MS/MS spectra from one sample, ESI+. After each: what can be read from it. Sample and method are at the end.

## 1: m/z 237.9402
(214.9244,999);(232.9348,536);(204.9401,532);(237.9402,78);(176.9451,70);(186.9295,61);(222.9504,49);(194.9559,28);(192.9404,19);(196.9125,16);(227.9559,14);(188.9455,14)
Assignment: Likely inorganic or metal-containing ion.

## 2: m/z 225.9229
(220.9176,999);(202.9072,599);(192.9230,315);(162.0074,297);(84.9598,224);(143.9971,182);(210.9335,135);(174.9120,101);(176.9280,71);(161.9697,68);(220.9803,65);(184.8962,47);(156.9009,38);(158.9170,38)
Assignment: Likely inorganic or metal-containing ion.

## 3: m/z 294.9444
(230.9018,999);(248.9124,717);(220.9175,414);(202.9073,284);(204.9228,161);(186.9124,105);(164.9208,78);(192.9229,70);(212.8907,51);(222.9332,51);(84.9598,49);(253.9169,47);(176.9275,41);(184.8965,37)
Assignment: Likely inorganic or metal-containing ion.

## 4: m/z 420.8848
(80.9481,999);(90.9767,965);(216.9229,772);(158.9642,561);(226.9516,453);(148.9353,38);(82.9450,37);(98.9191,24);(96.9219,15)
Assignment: Likely inorganic or metal-containing ion.

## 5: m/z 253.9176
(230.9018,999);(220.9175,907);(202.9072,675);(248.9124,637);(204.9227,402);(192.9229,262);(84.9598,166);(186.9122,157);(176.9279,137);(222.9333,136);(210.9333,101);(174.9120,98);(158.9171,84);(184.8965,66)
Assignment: Likely inorganic or metal-containing ion.

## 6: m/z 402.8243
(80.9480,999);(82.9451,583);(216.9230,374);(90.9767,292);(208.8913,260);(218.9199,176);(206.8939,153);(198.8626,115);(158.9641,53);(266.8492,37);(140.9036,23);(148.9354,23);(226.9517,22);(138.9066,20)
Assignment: Likely inorganic or metal-containing ion.

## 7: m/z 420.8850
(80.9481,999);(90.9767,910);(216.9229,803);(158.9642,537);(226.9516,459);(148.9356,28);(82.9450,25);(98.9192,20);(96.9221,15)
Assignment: Likely inorganic or metal-containing ion.

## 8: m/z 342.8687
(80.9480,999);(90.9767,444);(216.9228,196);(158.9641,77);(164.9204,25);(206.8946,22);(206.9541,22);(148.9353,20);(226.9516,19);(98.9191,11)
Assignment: Likely inorganic or metal-containing ion.

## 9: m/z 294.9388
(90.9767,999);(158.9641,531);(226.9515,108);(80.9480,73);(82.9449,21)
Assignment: Likely inorganic or metal-containing ion.

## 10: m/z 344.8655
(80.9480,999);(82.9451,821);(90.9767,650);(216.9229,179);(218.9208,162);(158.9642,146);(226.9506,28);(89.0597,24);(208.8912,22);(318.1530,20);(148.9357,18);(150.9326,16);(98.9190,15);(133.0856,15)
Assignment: Likely inorganic or metal-containing ion.

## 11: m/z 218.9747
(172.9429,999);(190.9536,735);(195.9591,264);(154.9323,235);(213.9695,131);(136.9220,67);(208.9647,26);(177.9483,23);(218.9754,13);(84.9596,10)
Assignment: Likely inorganic or metal-containing ion.

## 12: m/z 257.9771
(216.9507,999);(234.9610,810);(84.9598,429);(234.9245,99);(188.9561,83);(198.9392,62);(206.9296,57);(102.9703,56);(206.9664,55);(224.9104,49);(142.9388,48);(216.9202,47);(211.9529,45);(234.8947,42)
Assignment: Likely inorganic or metal-containing ion.

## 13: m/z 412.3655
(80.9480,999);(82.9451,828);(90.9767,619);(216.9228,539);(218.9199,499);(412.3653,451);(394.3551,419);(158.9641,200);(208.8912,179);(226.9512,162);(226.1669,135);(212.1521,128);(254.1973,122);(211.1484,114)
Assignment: Tentative composition C29H47O+. The selected precursor is its M+1 isotope peak.

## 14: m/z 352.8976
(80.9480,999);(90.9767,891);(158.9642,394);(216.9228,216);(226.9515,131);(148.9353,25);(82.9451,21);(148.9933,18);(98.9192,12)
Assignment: Likely inorganic or metal-containing ion.

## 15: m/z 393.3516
(393.3517,999) C29H45+ precursor;(157.1013,519) C12H13+;(159.1169,425) C12H15+;(80.9481,406);(82.9450,170);(95.0856,128) C7H11+;(81.0701,89) C6H9+;(90.9767,83);(198.8628,60);(206.8946,58);(208.8914,53);(171.1171,48) C13H15+;(216.9231,46);(211.1478,46) C16H19+ (C13H26 lost)
Assignment: Tentative composition C29H45+. Another ion of the same compound would help confirm this.

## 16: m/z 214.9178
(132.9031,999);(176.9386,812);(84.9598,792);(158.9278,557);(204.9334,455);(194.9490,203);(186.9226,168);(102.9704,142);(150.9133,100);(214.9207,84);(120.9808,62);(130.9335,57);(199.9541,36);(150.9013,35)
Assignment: Likely inorganic or metal-containing ion.

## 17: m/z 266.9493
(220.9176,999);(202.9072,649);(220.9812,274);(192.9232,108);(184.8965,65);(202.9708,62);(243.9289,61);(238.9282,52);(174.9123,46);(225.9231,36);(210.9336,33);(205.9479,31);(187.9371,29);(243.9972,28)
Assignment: Likely inorganic or metal-containing ion.

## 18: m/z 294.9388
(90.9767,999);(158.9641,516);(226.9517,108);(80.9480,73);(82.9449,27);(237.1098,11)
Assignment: Likely inorganic or metal-containing ion.

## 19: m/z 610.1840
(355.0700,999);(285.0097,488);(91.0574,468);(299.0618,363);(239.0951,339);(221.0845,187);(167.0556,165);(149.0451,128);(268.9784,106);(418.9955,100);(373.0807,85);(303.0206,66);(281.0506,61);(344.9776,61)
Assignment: Likely siloxane background ion.

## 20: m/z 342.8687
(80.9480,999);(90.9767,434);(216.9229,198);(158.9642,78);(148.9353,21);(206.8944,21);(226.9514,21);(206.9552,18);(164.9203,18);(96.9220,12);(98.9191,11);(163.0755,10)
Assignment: Likely inorganic or metal-containing ion.

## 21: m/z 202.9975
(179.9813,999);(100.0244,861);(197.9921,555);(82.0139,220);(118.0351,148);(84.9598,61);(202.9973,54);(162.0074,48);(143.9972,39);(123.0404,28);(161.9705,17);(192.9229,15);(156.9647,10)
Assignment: Probably not a sample metabolite as such: magnesium adduct ion, MgC4H7N2O4S+.

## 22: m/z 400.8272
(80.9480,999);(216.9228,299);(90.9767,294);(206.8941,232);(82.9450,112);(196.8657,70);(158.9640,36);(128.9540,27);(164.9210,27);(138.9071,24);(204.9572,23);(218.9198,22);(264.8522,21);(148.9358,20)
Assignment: Likely inorganic or metal-containing ion.

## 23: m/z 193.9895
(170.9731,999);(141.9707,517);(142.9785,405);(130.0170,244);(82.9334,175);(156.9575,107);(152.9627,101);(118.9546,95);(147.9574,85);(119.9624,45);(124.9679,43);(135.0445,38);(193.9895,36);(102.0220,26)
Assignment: Likely inorganic or metal-containing ion.

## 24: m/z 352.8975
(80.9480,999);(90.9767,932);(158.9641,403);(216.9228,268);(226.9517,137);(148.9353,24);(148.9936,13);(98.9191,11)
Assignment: Likely inorganic or metal-containing ion.

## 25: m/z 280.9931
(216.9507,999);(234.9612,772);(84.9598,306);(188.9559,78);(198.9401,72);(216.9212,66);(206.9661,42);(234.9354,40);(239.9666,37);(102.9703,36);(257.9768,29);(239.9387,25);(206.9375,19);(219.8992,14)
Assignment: Likely inorganic or metal-containing ion.

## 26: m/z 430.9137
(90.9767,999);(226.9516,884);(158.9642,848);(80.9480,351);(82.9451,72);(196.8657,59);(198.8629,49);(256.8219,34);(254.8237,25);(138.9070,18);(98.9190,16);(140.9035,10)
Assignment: Likely inorganic or metal-containing ion.

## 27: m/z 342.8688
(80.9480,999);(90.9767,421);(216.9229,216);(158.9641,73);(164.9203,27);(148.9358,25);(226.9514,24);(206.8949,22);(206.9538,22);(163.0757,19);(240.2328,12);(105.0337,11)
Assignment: Likely inorganic or metal-containing ion.

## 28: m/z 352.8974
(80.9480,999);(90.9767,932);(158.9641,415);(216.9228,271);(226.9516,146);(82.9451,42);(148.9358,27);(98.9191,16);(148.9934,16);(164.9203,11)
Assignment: Likely inorganic or metal-containing ion.

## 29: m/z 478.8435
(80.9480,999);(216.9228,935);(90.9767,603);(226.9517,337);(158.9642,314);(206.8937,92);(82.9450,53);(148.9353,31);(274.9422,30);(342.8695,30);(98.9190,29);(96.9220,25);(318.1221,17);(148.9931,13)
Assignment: Likely inorganic or metal-containing ion.

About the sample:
Mass spectrometer: Q Exactive
Preparation in this study: Sponge extracts analyzed on a Q Exactive in positive ESI mode, with or without post-column metal infusion.
Method: positive mode, V/Ca/Mg infusion
Material: sponge extract
Dataset: 06102022 QE pos-mode
